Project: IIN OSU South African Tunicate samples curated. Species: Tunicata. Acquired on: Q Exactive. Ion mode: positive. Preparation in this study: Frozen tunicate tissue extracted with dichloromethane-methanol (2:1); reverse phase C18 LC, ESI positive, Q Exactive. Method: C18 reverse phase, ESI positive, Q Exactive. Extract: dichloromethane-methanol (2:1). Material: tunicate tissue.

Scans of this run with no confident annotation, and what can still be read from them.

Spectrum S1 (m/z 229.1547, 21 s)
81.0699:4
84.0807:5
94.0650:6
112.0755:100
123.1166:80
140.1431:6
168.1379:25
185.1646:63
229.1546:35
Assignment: Tentatively CC1(C)CC(NC(=O)C(=O)O)CC(C)(C)N1 (C11H20N2O3, [M+H]+). (p = 0.56).
Assigned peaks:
81.0699 C6H9+
84.0807 C5H10N+
94.0650 C6H8N+
112.0755 C6H10NO+
123.1166 C9H15+
140.1431 C9H18N+ (C2H3NO3 lost)
168.1379 C10H18NO+ (CH3NO2 lost)
185.1646 C10H21N2O+ (CO2 lost)
229.1546 C11H21N2O3+ (precursor)
Candidates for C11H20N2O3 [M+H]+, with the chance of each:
0.56 CC1(C)CC(NC(=O)C(=O)O)CC(C)(C)N1
0.44 none of these

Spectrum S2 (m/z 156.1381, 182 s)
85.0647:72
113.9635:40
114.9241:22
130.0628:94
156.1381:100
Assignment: Best ion formula, uncertain: C9H18NO+.

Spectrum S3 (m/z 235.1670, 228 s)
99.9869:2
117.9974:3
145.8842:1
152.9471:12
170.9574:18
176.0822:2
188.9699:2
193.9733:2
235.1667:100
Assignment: Reads as inorganic or metal-containing ion. (p = 0.80)

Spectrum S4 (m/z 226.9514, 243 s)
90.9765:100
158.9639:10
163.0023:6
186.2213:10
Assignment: Reads as inorganic or metal-containing ion. (p = 0.80)

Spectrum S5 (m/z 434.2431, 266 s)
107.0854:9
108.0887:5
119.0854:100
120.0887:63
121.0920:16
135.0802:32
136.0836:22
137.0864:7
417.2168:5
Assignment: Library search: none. Formula candidates: C26H32N3O3+ (score 0.75, explains 78%). The first would be C26H31N3O3 as [M+H]+. If C26H32N3O3+: main product ions: 417.2168 C26H29N2O3+, 135.0802 C9H11O+, 119.0854 C9H11+, 107.0854 C8H11+.

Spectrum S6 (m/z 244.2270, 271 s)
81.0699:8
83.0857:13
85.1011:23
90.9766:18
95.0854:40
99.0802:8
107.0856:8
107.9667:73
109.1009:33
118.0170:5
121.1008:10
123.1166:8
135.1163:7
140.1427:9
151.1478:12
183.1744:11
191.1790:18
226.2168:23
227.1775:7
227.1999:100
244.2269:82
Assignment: Tentatively N-lauroylethanolamine, CCCCCCCCCCCC(=O)NCCO or a related isomer (C14H29NO2, [M+H]+). Likely class: Organonitrogen compounds. (p = 0.68).
Assigned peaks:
81.0699 C6H9+
83.0857 C6H11+
85.1011 C6H13+
95.0854 C7H11+
99.0802 C6H11O+
107.0856 C8H11+
109.1009 C8H13+
121.1008 C9H13+
123.1166 C9H15+
140.1427 C9H18N+
151.1478 C11H19+ (C3H11NO2 lost)
183.1744 C12H23O+ (C2H7NO lost)
191.1790 C14H23+ (2 H2O + NH3 lost)
226.2168 C14H28NO+ (H2O lost)
227.1999 C14H27O2+ (NH3 lost)
244.2269 C14H30NO2+ (precursor)

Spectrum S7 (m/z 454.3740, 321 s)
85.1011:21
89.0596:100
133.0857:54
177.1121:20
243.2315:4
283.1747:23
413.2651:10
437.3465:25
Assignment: Tentatively CCCCCCCCCCCOCCOCCOCCOCCOCCOCCO or a related isomer (C23H48O7, [M+NH4]+). Likely class: Organooxygen compounds. (p = 0.65).
Assigned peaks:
85.1011 C6H13+
89.0596 C4H9O2+
133.0857 C6H13O3+
177.1121 C8H17O4+
243.2315 C15H31O2+
283.1747 C12H27O7+
437.3465 C23H49O7+ (NH3 lost)
Candidates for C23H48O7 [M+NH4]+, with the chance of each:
0.65 CCCCCCCCCCCOCCOCCOCCOCCOCCOCCO
0.35 none of these

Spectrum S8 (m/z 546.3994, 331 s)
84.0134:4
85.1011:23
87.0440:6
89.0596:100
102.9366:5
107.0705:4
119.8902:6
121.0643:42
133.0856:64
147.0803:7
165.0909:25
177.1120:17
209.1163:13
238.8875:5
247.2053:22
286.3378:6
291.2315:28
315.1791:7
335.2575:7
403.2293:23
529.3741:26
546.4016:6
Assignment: Tentatively CCCCCCCCCc1ccc(OCCOCCOCCOCCOCCOCCOCCO)cc1 or a related isomer (C29H52O8, [M+NH4]+). Likely class: Benzene and substituted derivatives. (p = 0.52).
Assigned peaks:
85.1011 C6H13+
87.0440 C4H7O2+
107.0705 C4H11O3+
121.0643 C8H9O+
147.0803 C10H11O+
165.0909 C10H13O2+
209.1163 C12H17O3+
247.2053 C17H27O+
291.2315 C19H31O2+
315.1791 C16H27O6+
529.3741 C29H53O8+ (NH3 lost)
546.4016 C29H56NO8+ (precursor)
Candidates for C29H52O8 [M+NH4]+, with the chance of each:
0.22 CCCCCCCCCc1ccc(OCCOCCOCCOCCOCCOCCOCCO)cc1
0.18 CCCCCCC(C)(C)c1ccc(OCCOCCOCCOCCOCCOCCOCCO)cc1
0.60 none of these

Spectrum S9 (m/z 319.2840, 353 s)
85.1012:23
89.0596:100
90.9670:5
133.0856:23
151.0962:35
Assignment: [M+H]+ of C18H38O4; probably Triethylene Glycol Monododecyl Ether, CCCCCCCCCCCCOCCOCCOCCO or a near isomer. Likely class: Organooxygen compounds. (p = 0.80).
Assigned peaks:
85.1012 C6H13+
151.0962 C6H15O4+
Candidates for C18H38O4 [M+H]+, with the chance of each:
0.80 Triethylene Glycol Monododecyl Ether, CCCCCCCCCCCCOCCOCCOCCO
0.20 none of these

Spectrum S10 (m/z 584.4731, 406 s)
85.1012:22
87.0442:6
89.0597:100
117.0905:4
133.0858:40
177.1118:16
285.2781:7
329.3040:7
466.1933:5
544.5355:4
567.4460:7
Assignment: Tentatively CCCCCCCCCCCCCCOCCOCCOCCOCCOCCOCCOCCOCCO or a related isomer (C30H62O9, [M+NH4]+). Likely class: Organooxygen compounds. (p = 0.64).
Assigned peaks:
85.1012 C6H13+
87.0442 C4H7O2+
89.0597 C4H9O2+
117.0905 C6H13O2+
133.0858 C6H13O3+
177.1118 C8H17O4+
285.2781 C18H37O2+
567.4460 C30H63O9+ (NH3 lost)
Candidates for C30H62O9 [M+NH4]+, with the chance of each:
0.64 CCCCCCCCCCCCCCOCCOCCOCCOCCOCCOCCOCCOCCO
0.36 none of these

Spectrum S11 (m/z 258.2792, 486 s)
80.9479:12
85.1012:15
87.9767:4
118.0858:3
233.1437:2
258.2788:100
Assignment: Ion formula C16H36NO+; adduct and structure open.

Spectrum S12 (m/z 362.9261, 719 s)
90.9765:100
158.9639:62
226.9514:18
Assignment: Reads as salt cluster ion (C5H5O10Na6+). (p = 0.94)

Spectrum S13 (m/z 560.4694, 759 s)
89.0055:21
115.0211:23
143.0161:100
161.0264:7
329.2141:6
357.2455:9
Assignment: Tentatively dodecyl 3-(3-oxo-3-tetradecoxypropyl)sulfanylpropanoate, CCCCCCCCCCCCCCOC(=O)CCSCCC(=O)OCCCCCCCCCCCC or a related isomer (C32H62O4S, [M+NH4]+). (p = 0.68).
Assigned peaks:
89.0055 C3H5OS+
115.0211 C5H7OS+
143.0161 C6H7O2S+
161.0264 C6H9O3S+
Candidates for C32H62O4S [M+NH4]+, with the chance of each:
0.68 dodecyl 3-(3-oxo-3-tetradecoxypropyl)sulfanylpropanoate, CCCCCCCCCCCCCCOC(=O)CCSCCC(=O)OCCCCCCCCCCCC
0.32 none of these
